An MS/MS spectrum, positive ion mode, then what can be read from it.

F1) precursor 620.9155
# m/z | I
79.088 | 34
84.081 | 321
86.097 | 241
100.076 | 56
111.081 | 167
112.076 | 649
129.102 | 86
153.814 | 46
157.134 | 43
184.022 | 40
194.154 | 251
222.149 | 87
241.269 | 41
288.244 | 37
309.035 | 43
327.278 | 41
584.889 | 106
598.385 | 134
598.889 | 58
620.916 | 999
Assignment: No annotation. Observed at 348 s.

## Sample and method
Acquired on: Q Exactive
Study design: Validation of annotations of leucinostatins and streptomycins in culture extracts of a fungal symbiont (Penicillium/Ampelomyces). Authentic compounds were co-injected with the extract, with blank injections between samples.
Preparation in this study: Fungal mycelium culture extract, LC-MS/MS on Q Exactive with Scherzo column and inclusion list for leucinostatins and streptomycins; inter-sample blank injections.
This injection: material: leucinostatin A and B authentic standard; method: Q Exactive, Scherzo column; run type: standard
Data set: Fungal symbiont annotation validation
